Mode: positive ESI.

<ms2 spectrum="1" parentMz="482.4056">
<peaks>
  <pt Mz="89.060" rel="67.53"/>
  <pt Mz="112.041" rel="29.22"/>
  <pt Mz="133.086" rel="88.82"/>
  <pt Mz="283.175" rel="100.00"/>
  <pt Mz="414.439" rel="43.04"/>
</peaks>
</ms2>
Composition C25H56NO7+; not identified further. Class: Organooxygen compounds. A better scan would help confirm this. Confidence 0.96. Observed at 3.4 min. Energy setting: 25.

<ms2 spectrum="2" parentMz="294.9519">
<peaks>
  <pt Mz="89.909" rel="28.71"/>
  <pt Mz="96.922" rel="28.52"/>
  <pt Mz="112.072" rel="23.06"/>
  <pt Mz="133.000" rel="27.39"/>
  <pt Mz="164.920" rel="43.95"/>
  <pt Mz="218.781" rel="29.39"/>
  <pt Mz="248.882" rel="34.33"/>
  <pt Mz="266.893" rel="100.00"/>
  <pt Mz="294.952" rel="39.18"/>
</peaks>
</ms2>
Likely inorganic or metal-containing ion. A better scan would help confirm this. Confidence 0.78. The spectrum may be mixed. Observed at 3.4 min. Energy setting: 25.

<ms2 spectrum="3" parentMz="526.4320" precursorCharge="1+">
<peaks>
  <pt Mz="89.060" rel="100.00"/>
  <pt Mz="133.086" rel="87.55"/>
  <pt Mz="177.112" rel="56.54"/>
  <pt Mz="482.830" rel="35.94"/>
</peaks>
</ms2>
C27H60NO8+; most likely C27H56O8 as [M+NH4]+. No structure assigned. Class: Organooxygen compounds. A better scan would help confirm this. Confidence 0.92. Observed at 3.4 min. Energy setting: 25.
Ranked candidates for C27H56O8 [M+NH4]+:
- 0.17 CCCCCCCCCCCCCOCCOCCOCCOCCOCCOCCOCCO
- 0.09 CCCCCCCCCCCC(C)OCCOCCOCCOCCOCCOCCOCCO (in silico)
- 0.74 other

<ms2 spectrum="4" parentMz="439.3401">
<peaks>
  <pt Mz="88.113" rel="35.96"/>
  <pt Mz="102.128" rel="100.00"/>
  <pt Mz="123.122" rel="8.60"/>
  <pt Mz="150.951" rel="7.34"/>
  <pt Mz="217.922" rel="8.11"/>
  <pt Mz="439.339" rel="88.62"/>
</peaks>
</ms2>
By mass alone: 102.128 C6H16N+, 88.113 C5H14N+. The spectrum may be mixed. Observed at 3.4 min. Energy setting: 25.

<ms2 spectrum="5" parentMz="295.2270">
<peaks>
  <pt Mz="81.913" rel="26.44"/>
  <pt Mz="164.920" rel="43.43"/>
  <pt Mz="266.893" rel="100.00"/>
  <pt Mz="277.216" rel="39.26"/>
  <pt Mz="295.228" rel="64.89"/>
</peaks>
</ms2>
Ion formula probably C18H31O3+. Some main peaks are unassigned, so the spectrum may be mixed. The spectrum may be mixed. Observed at 3.4 min. Energy setting: 25.

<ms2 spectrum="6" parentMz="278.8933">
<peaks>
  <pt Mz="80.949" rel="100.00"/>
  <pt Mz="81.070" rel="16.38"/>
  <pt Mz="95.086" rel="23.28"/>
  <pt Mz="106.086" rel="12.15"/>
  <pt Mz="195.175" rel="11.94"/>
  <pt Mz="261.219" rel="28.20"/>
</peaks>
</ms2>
No annotation. The spectrum may be mixed. Observed at 3.4 min. Energy setting: 25.

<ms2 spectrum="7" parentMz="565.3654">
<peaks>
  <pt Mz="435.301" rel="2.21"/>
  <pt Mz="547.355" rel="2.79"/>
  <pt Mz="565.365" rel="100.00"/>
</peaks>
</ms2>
C29H54N2NaO5S+; most likely C29H54N2O5S as [M+Na]+. No structure assigned. Class: Fatty Acyls. This ion alone may not settle the call. Confidence 0.89. Observed at 3.4 min. Energy setting: 25.
Peak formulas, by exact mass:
- 547.355 C29H52N2NaO4S+ (H2O lost)
- 565.365 precursor

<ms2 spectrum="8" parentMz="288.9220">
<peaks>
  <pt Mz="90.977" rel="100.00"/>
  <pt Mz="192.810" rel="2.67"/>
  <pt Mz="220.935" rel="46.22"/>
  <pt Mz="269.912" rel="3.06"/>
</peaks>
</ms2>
Likely inorganic or metal-containing ion. Confidence 0.65. Observed at 3.4 min. Energy setting: 25.

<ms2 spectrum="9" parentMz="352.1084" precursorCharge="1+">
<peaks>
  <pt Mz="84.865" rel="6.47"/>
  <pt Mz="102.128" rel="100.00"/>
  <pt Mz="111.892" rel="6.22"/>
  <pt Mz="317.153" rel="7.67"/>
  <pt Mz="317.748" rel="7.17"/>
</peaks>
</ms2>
Tentative formulas, best first: C9H22NO13+ (49% of fragment height). By mass alone: 102.128 C6H16N+. Observed at 3.4 min. Energy setting: 25.

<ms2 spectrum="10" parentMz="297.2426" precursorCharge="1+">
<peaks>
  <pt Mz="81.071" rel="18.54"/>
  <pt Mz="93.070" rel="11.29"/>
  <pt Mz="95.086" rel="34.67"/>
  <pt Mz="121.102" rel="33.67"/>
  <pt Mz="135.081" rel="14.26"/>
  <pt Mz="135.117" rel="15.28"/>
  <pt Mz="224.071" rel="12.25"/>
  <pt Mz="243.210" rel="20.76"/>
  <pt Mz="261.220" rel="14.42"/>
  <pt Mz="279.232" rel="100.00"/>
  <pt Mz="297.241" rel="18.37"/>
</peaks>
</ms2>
Composition C18H33O3+; not identified further. Observed at 3.4 min. Energy setting: 25.

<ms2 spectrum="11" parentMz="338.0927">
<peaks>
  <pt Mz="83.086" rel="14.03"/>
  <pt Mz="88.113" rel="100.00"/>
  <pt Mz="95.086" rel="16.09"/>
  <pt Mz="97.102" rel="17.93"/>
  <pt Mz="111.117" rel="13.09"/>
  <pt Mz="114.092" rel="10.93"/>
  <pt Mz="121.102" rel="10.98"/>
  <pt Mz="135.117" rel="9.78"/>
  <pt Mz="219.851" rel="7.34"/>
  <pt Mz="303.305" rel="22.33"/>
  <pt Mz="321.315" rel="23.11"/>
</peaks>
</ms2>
By mass alone: 121.102 C9H13+, 114.092 C6H12NO+, 111.117 C8H15+, 97.102 C7H13+, 95.086 C7H11+, 88.113 C5H14N+, 83.086 C6H11+. The spectrum may be mixed. Observed at 3.4 min. Energy setting: 25.

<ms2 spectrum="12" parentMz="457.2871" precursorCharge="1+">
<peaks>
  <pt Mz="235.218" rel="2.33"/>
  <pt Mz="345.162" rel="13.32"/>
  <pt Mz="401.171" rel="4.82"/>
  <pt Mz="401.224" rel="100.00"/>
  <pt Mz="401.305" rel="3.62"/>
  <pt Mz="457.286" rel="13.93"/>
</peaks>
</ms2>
Ion formula probably C28H42O3P+. A better scan would help confirm this. Observed at 3.4 min. Energy setting: 25.

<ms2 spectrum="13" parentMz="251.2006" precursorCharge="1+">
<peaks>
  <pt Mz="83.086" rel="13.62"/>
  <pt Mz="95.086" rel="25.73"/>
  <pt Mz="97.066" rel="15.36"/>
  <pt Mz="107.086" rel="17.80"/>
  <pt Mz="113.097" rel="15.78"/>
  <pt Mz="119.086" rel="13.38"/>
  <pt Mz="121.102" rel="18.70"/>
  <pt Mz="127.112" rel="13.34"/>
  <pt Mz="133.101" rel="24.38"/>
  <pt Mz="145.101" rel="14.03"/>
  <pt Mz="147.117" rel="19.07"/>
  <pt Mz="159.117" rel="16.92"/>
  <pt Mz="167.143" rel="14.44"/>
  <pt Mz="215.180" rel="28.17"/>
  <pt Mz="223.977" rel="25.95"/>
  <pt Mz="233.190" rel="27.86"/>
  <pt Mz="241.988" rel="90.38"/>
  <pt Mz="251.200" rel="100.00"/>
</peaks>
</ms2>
Composition C16H27O2+; not identified further. Confidence 0.91. Observed at 3.5 min. Energy setting: 25.
Peak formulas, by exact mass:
- 83.086 C6H11+
- 95.086 C7H11+
- 97.066 C6H9O+
- 107.086 C8H11+
- 113.097 C7H13O+
- 119.086 C9H11+
- 121.102 C9H13+
- 127.112 C8H15O+
- 133.101 C10H13+
- 147.117 C11H15+
- 167.143 C11H19O+ (C5H8O lost)
- 215.180 C16H23+ (2 H2O lost)
- 233.190 C16H25O+ (H2O lost)
- 251.200 precursor

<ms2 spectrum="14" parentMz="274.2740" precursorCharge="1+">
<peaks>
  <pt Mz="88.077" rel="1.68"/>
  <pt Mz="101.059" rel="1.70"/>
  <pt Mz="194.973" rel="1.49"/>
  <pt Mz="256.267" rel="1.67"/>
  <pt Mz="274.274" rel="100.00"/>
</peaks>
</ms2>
Composition C16H36NO2+; not identified further. Observed at 3.5 min. Energy setting: 25.

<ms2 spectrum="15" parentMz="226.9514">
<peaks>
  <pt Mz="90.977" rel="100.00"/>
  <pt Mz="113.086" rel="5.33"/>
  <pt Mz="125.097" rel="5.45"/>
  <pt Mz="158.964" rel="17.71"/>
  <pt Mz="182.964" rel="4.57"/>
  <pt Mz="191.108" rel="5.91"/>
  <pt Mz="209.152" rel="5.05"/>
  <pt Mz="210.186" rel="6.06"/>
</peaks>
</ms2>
Reads as salt cluster ion (C3HO4F3Na3+). Confidence 0.97. Observed at 3.5 min. Energy setting: 25.

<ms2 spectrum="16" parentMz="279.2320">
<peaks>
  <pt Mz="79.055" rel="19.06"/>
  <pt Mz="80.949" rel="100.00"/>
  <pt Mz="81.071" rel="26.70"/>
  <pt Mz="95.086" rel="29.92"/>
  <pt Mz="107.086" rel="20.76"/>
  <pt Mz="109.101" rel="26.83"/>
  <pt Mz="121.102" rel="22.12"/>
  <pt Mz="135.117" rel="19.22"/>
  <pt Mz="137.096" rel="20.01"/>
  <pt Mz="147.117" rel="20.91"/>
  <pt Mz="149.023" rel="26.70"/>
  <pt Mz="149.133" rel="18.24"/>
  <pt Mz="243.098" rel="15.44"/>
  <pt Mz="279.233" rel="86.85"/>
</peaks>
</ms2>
Composition C18H31O2+; not identified further. Confidence 0.97. The spectrum may be mixed. Observed at 3.5 min. Energy setting: 25.
Peak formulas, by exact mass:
- 79.055 C6H7+
- 81.071 C6H9+
- 95.086 C7H11+
- 107.086 C8H11+
- 109.101 C8H13+
- 121.102 C9H13+
- 135.117 C10H15+
- 137.096 C9H13O+
- 147.117 C11H15+
- 149.133 C11H17+
- 279.233 precursor

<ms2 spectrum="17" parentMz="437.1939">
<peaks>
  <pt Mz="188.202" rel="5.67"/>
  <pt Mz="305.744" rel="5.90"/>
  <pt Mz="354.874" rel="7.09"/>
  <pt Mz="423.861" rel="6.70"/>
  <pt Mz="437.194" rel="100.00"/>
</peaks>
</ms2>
Ion formula probably C24H30NaO6+. This ion alone may not settle the call. Observed at 3.5 min. Energy setting: 25.

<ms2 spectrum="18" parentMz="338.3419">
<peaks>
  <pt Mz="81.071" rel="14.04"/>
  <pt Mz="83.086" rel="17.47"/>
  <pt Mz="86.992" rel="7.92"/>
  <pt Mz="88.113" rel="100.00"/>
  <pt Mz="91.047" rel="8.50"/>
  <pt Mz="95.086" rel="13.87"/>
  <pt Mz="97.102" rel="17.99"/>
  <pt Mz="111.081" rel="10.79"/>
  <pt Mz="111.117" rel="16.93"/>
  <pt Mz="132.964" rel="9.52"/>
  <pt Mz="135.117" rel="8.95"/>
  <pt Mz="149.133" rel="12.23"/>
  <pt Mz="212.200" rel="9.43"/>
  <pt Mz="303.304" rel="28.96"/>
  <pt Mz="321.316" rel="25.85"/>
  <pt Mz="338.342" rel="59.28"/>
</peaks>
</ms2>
Probably FA 22:1 amide, C22H43NO, as [M+H]+. Confidence 0.82. Observed at 3.5 min. Energy setting: 25.
Peak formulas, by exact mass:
- 81.071 C6H9+
- 83.086 C6H11+
- 88.113 C5H14N+
- 95.086 C7H11+
- 97.102 C7H13+
- 111.081 C7H11O+
- 111.117 C8H15+
- 135.117 C10H15+
- 149.133 C11H17+
- 321.316 C22H41O+ (NH3 lost)
- 338.342 precursor

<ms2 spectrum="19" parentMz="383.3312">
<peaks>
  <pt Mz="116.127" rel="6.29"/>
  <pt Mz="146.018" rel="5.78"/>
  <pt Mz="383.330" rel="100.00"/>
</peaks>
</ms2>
Ion formula probably C27H43O+. A better scan would help confirm this. Observed at 3.5 min. Energy setting: 25.

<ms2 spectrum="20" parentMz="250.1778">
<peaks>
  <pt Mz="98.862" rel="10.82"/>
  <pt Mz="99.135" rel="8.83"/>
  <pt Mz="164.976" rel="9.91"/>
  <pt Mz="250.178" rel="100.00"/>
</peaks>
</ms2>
Composition C13H25NNaO2+; not identified further. This ion alone may not settle the call. Observed at 3.5 min. Energy setting: 25.

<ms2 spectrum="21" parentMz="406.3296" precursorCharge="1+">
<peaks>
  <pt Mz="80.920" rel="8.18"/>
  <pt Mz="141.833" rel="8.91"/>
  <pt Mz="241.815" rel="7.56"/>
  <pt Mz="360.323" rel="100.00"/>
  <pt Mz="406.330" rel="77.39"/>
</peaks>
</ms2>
Ion formula probably C23H45NNaO3+. A better scan would help confirm this. Observed at 3.5 min. Energy setting: 25.

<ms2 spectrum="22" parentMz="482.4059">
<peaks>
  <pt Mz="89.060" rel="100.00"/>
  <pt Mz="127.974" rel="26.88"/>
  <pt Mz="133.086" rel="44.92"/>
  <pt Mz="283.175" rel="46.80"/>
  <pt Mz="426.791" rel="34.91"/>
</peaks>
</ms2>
C25H56NO7+; most likely C25H52O7 as [M+NH4]+. No structure assigned. Class: Organooxygen compounds. A better scan would help confirm this. Confidence 0.87. Observed at 3.5 min. Energy setting: 25.
Ranked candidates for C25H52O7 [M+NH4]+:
- 0.25 CCCCCCCCCCCCCOCCOCCOCCOCCOCCOCCO
- 0.05 CCCCCCCCCCCC(C)OCCOCCOCCOCCOCCOCCO (in silico)
- 0.70 other

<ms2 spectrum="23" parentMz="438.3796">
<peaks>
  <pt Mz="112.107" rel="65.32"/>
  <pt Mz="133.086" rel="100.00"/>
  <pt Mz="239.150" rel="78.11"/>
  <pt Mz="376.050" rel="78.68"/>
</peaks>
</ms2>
C23H52NO6+; most likely C23H48O6 as [M+NH4]+. No structure assigned. Class: Organooxygen compounds. A better scan would help confirm this. Confidence 0.89. Observed at 3.5 min. Energy setting: 25.
Ranked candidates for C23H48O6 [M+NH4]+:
- 0.17 2-[2-[2-[2-(2-tridecoxyethoxy)ethoxy]ethoxy]ethoxy]ethanol, CCCCCCCCCCCCCOCCOCCOCCOCCOCCO
- 0.04 CCCCCCCCCCCC(C)OCCOCCOCCOCCOCCO (in silico)
- 0.79 other
Peak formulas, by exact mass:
- 239.150 C10H23O6+

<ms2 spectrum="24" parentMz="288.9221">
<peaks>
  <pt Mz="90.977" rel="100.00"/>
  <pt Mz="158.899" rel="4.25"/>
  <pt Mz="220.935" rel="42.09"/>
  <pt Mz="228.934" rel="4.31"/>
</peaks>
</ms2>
Likely inorganic or metal-containing ion. Confidence 0.65. Observed at 3.5 min. Energy setting: 25.

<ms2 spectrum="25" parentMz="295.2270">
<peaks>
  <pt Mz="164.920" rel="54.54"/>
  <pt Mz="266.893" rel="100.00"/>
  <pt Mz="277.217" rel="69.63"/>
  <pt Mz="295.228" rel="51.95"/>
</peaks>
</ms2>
Composition C18H31O3+; not identified further. A better scan would help confirm this. The spectrum may be mixed. Observed at 3.5 min. Energy setting: 25.

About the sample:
Organism or sample type: Homo sapiens
Instrument: Thermo Q Exactive Orbitrap
This injection: a blank or control run
Sample: strain: RCC4; method: positive ion mode; extract: methanol-chloroform lipid extraction; material: renal cancer cells; genotype: control shRNA (shNC); medium: DMEM with 10% fetal bovine serum
Data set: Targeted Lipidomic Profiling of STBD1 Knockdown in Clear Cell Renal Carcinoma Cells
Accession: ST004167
